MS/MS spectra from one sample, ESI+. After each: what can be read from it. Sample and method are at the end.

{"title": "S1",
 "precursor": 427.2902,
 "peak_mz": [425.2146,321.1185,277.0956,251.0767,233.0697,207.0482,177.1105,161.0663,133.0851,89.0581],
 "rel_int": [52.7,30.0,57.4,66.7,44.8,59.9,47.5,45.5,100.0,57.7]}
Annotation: Ion formula probably C20H43O9+. Some main peaks are unassigned, so the spectrum may be mixed. Observed at 3.7 min.

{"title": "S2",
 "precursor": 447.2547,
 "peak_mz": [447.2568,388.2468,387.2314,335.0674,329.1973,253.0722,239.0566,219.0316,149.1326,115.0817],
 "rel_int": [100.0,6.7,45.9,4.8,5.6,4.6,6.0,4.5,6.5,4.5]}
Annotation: Mass differences fit C2H4O2 to 387.2314. Small ions: 149.1326 C11H17+. Observed at 4.3 min.

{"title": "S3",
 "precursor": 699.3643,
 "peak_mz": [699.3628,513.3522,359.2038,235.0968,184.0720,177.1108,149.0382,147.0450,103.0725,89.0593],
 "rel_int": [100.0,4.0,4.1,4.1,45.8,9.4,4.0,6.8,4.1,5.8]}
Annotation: Small ions: 89.0593 C4H9O2+. Observed at 7.3 min.

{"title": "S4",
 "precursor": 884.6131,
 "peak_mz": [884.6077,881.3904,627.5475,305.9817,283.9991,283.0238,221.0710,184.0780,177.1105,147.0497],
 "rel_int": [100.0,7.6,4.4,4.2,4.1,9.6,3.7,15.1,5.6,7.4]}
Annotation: Ion formula probably C46H87NNaO13+. Likely class: Sphingolipids. Another ion of the same compound would help confirm this. Estimated probability 0.87. Observed at 9.3 min.

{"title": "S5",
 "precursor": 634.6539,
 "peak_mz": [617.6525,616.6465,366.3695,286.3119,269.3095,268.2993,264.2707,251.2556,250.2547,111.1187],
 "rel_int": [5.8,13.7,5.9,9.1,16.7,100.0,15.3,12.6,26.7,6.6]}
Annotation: Mass differences fit H2O to 616.6465. Formula candidates: C42H84NO2+ (score 0.80, explains 68%). Assuming C42H84NO2+: peaks explained: 366.3695 C24H48NO+, 286.3119 C18H40NO+, 268.2993 C18H38N+, 264.2707 C18H34N+, 250.2547 C17H32N+. Observed at 9.8 min.

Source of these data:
Species: Homo sapiens
Instrument: maXis
Sample metadata: material: plasma
Title: S aureus infection biomarkers
